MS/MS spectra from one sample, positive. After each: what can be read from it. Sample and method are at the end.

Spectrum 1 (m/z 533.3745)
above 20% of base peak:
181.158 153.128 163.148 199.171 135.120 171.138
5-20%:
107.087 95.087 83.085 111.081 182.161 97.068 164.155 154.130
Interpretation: Likely formula C28H52O9 ([M+H]+, ion C28H53O9+). Likely class: Fatty Acyls. (p = 0.98). Retention 348 s.
Annotated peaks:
83.085: C6H11+
95.087: C7H11+
107.087: C8H11+
111.081: C7H11O+
153.128: C10H17O+
163.148: C12H19+
171.138: C10H19O2+
181.158: C12H21O+
199.171: C12H23O2+
Ranked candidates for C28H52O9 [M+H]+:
CCCCCCCCCC(CC(=O)O)OC(=O)CC(CCCCCCC)OC1OC(C)C(O)C(O)C1O 0.30
CCCCCCCCCC(CC(=O)OC(CCCCCCC)CC(=O)O)OC1OC(C)C(O)C(O)C1O 0.25
other 0.45

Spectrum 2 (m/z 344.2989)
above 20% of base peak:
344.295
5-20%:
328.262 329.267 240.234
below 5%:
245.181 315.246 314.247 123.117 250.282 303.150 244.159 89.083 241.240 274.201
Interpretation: Ion formula probably C23H38NO+. This scan alone may not settle the call. (p = 0.59). Retention 435 s.
Annotated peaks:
123.117: C9H15+
240.234: C15H30NO+
314.247: C21H32NO+ (C2H6 lost)
328.262: C22H34NO+ (CH4 lost)
344.295: precursor

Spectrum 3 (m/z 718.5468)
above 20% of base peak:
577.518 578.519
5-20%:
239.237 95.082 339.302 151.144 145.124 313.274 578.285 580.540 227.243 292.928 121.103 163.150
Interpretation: Ion formula probably C39H77NO8P+. This scan alone may not settle the call. (p = 0.72). Retention 383 s.
Annotated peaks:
121.103: C9H13+
239.237: C16H31O+
313.274: C19H37O3+
339.302: C25H39+
577.518: C37H69O4+

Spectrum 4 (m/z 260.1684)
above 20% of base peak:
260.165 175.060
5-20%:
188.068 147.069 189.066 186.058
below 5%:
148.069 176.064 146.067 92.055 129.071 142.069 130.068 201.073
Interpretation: Likely calcium adduct ion: CaC15H26N+. This scan alone may not settle the call. (p = 0.69). Retention 431 s.

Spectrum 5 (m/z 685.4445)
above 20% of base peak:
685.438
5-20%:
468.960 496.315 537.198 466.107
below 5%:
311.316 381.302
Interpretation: Ion formula C42H63NaO4P+; adduct and structure open. This ion alone may not settle the call. Retention 387 s.

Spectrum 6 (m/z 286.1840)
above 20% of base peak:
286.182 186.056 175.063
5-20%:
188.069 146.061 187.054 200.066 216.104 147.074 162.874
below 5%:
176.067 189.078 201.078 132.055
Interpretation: Likely calcium adduct ion: CaC15H29NNa+. (p = 0.79). Retention 429 s.

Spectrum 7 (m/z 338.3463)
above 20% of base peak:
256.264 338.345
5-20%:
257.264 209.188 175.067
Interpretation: Ion formula probably C22H44NO+. This scan alone may not settle the call. (p = 0.53). Retention 414 s.
Annotated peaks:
209.188: C14H25O+
256.264: C16H34NO+ (C6H10 lost)
338.345: precursor
Ranked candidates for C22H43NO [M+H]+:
N-cyclohexylhexadecanamide, CCCCCCCCCCCCCCCC(=O)NC1CCCCC1 0.33
other 0.67

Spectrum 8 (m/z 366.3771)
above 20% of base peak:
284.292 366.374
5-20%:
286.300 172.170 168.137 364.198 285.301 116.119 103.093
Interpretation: Likely formula C24H47NO ([M+H]+, ion C24H48NO+). (p = 0.79). Retention 439 s.
Annotated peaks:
168.137: C10H18NO+
172.170: C10H22NO+
284.292: C18H38NO+ (C6H10 lost)
366.374: precursor
Ranked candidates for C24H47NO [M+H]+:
N-cyclohexyloctadecanamide, CCCCCCCCCCCCCCCCCC(=O)NC1CCCCC1 0.48
other 0.52

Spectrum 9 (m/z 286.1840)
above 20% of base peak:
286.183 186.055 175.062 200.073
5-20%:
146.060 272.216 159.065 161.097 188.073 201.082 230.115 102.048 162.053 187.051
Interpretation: Likely formula C18H23NO2 ([M+H]+, ion C18H24NO2+). This scan alone may not settle the call. (p = 0.74). Retention 381 s.
Annotated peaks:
146.060: C9H8NO+
161.097: C11H13O+
162.053: C9H8NO2+
186.055: C11H8NO2+
200.073: C12H10NO2+ (C6H14 lost)
230.115: C14H16NO2+ (C4H8 lost)
286.183: precursor
Ranked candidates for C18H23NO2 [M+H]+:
1-hydroxy-2-(non-1-en-1-yl)quinolin-4-one, CCCCCCCC=Cc1cc(=O)c2ccccc2n1O 0.27
CCCCCCCC=Cc1[nH]c2ccccc2c(=O)c1O (in silico) 0.05
other 0.68

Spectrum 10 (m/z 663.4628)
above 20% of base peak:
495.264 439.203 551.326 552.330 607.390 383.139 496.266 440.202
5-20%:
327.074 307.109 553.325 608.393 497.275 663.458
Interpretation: Likely Tris(2,4-di-tert-butylphenyl)phosphate, CC(C)(C)c1ccc(OP(=O)(Oc2ccc(C(C)(C)C)cc2C(C)(C)C)Oc2ccc(C(C)(C)C)cc2C(C)(C)C)c(C(C)(C)C)c1 (C42H63O4P, [M+H]+). Likely class: Organic phosphoric acids and derivatives. (p = 0.83). Retention 514 s.
Annotated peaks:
383.139: C22H24O4P+
439.203: C26H32O4P+
495.264: C30H40O4P+
551.326: C34H48O4P+
607.390: C38H56O4P+ (C4H8 lost)
663.458: precursor
Ranked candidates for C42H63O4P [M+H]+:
Tris(2,4-di-tert-butylphenyl)phosphate, CC(C)(C)c1ccc(OP(=O)(Oc2ccc(C(C)(C)C)cc2C(C)(C)C)Oc2ccc(C(C)(C)C)cc2C(C)(C)C)c(C(C)(C)C)c1 0.83
other 0.17

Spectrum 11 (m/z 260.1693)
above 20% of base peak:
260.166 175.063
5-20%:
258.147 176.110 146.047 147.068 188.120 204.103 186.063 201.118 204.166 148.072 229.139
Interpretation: Likely calcium adduct ion: CaC15H26N+. This scan alone may not settle the call. (p = 0.77). Retention 377 s.

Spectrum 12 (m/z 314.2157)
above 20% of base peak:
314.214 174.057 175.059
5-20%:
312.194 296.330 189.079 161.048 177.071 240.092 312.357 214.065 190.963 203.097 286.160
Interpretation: Ion formula probably C20H28NO2+. This scan alone may not settle the call. Retention 438 s.

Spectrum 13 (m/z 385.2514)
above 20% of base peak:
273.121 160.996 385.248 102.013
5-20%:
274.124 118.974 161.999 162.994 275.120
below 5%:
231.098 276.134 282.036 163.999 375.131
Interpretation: Likely formula C19H36N4S2 ([M+H]+, ion C19H37N4S2+). (p = 0.71). Retention 427 s.
Annotated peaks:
118.974: C2H3N2S2+
231.098: C10H19N2S2+
273.121: C11H21N4S2+
385.248: precursor
Ranked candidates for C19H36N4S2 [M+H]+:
6-(dioctylamino)-1H-1,3,5-triazine-2,4-dithione, CCCCCCCCN(CCCCCCCC)c1nc(=S)[nH]c(=S)[nH]1 0.10
6-[bis(2-ethylhexyl)amino]-1H-1,3,5-triazine-2,4-dithione, CCCCC(CC)CN(CC(CC)CCCC)c1nc(=S)[nH]c(=S)[nH]1 0.06
other 0.84

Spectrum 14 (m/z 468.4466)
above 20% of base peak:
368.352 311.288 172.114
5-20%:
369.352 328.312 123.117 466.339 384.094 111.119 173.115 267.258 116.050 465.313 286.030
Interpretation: Tentatively CCCCCCCCCCCCCCCCCC(=O)OCCN1C(C)(C)CC(O)CC1(C)C or a related isomer (C29H57NO3, [M+H]+). This scan alone may not settle the call. (p = 0.66). Retention 404 s.
Annotated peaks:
123.117: C9H15+
368.352: C23H46NO2+
369.352: C27H45+ (C2H13NO3 lost)
Ranked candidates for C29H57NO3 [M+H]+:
CCCCCCCCCCCCCCCCCC(=O)OCCN1C(C)(C)CC(O)CC1(C)C 0.66
other 0.34

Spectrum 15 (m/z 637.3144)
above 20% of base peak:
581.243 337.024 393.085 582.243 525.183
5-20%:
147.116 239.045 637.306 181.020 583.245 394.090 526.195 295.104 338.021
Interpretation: Ion formula probably C33H51O8P2+. (p = 0.58). Retention 375 s.
Annotated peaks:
147.116: C11H15+
393.085: C15H23O8P2+
525.183: C25H35O8P2+
581.243: C29H43O8P2+ (C4H8 lost)
637.306: precursor
Ranked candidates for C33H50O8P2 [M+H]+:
CC(C)(C)c1ccc(OP2(=O)OCC3(CO2)COP(=O)(Oc2ccc(C(C)(C)C)cc2C(C)(C)C)OC3)c(C(C)(C)C)c1 0.47
other 0.53

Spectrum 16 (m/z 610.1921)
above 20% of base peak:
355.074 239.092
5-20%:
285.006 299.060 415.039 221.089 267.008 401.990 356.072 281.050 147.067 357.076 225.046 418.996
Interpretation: Likely siloxane background ion. This scan alone may not settle the call. (p = 0.86). Retention 494 s.

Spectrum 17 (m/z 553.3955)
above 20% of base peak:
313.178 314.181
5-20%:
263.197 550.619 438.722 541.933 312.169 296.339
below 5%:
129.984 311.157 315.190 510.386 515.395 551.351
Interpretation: Ion formula probably C30H58NaO5S+. This scan alone may not settle the call. (p = 0.68). Retention 454 s.
Annotated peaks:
263.197: C15H28NaO2+
313.178: C15H30NaO3S+
Ranked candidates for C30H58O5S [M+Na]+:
Didodecyl 3,3'-sulphinylbispropionate, CCCCCCCCCCCCOC(=O)CC[S+]([O-])CCC(=O)OCCCCCCCCCCCC 0.24
other 0.76

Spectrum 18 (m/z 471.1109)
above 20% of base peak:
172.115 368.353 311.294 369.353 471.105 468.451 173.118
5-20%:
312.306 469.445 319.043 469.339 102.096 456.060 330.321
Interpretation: Ion formula probably C26H16N4NaO4+. This ion alone may not settle the call. Some main peaks are unassigned, so the spectrum may be mixed. Retention 404 s.

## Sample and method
Sample origin: Pseudomonas aeruginosa
Mass spectrometer: microTOF LC
Strain: PA14
Extract: ethyl acetate/methanol
Genotype: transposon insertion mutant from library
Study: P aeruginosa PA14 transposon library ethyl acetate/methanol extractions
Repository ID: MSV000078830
